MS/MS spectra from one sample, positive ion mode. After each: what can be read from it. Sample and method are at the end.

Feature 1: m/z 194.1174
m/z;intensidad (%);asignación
58.066;18;C3H8N+ (loss of C8H8O2)
71.952;28;
107.049;4;C7H7O+ (loss of C4H9NO)
111.968;6;
112.978;7;
129.979;4;
130.989;11;
135.044;66;C8H7O2+ (loss of C3H9N)
194.117;100;precursor
-> C11H16NO2+; most likely C11H16NO2 as [M]+. No structure assigned. Retention time: 219 s.
Structure candidates for C11H16NO2 [M]+, most likely first: (4-carboxyphenyl)methyl-trimethylazanium, C[N+](C)(C)Cc1ccc(C(=O)O)cc1 0.48; (3-carboxyphenyl)methyl-trimethylazanium, C[N+](C)(C)Cc1cccc(C(=O)O)c1 0.03; not listed 0.49

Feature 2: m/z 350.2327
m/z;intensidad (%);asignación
90.977;7;
151.848;5;
175.926;6;
300.195;9;C19H26NO2+ (loss of CH6O2)
318.205;13;
332.221;25;C20H30NO3+ (loss of H2O)
350.233;100;precursor
-> C20H32NO4+; most likely C20H31NO4 as [M+H]+. No structure assigned. Retention time: 230 s.

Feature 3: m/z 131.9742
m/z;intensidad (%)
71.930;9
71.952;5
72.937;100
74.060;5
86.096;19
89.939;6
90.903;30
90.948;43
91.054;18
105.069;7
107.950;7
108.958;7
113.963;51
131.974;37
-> Likely inorganic or metal-containing ion. Retention time: 230 s.

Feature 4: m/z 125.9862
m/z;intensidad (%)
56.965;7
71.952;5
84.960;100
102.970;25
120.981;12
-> Probably not a sample metabolite as such: calcium adduct ion, CaC3H4NO2+. Retention time: 221 s.

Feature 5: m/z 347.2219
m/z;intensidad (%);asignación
79.003;6;CH3O4+
80.948;6;
86.006;6;
119.086;7;C9H11+
121.065;5;C8H9O+
149.132;12;C11H17+ (loss of C10H14O4)
181.057;5;
183.117;8;C14H15+ (loss of C7H16O4)
299.200;7;C20H27O2+ (loss of CH4O2)
311.200;7;C21H27O2+ (loss of 2 H2O)
329.211;25;C21H29O3+ (loss of H2O)
330.213;9;
347.222;100;precursor
-> C21H31O4+; most likely C21H30O4 as [M+H]+. No structure assigned. Retention time: 222 s.
Structure candidates, most likely first: Corticosterone, CC12CCC(=O)C=C1CCC1C2C(O)CC2(C)C(C(=O)CO)CCC12 as [M+H]+ 0.40; C=C1C(=O)C23C(C)C1CCC2C12COC3(O)CC1C(C)(C)CCC2O as [M+H]+ 0.12; Tetrahydrocortisone, CC12CCC(O)CC1CCC1C2C(=O)CC2(C)C1CCC2(O)C(=O)CO as [M+H-H2O]+ 0.10; 19-Hydroxydeoxycorticosterone, CC12CCC3C(CCC4=CC(=O)CCC43CO)C1CCC2C(=O)CO as [M+H]+ 0.08; C=C1C(=O)C23C(O)CC4C(C)(C=O)CCCC4(CC)C2CCC1C3O as [M+H]+ 0.04; not listed 0.26

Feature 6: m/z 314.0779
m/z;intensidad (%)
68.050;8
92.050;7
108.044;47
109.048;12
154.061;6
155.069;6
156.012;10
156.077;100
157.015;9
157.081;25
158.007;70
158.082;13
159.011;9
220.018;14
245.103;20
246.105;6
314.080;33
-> Low-mass fragments fit 156.077 C6H10N3O2+, 108.044 C6H6NO+, 92.050 C6H6N+, 68.050 C4H6N+. Formula: undetermined. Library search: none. Retention time: 219 s.

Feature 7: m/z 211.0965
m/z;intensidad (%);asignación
105.070;5;C8H9+ (loss of C3H6O4)
135.080;4;C9H11O+ (loss of C2H4O3)
151.075;100;C9H11O2+ (loss of C2H4O2)
165.091;100;C10H13O2+ (loss of CH2O2)
166.094;6;
193.086;69;C11H13O3+ (loss of H2O)
194.089;5;
-> [M+H]+ of C11H14O4; a weak lead is 3-(3,5-dimethoxyphenyl)propanoic acid, COc1cc(CCC(=O)O)cc(OC)c1 or something close to it. Likely class: Phenylpropanoic acids. Retention time: 232 s.
Structure candidates for C11H14O4 [M+H]+, most likely first: 3-(3,5-dimethoxyphenyl)propanoic acid, COc1cc(CCC(=O)O)cc(OC)c1 0.38; not listed 0.62

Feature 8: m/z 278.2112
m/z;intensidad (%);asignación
50.407;3;
58.312;3;
80.948;26;
195.740;5;
260.201;45;C17H26NO+ (loss of H2O)
278.211;100;precursor
-> The ion is C17H28NO2+. Retention time: 226 s.

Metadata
Sample origin: Homo sapiens
Mass spectrometer: Q Exactive
Run details: time: Visit2; extract: methanol-water (4:1); sampling clock time: 11:15; method: C18 positive mode Q Exactive; material: blood plasma; clinical group: sleep deprivation
Data set: ONR Primary - Human-Plasma
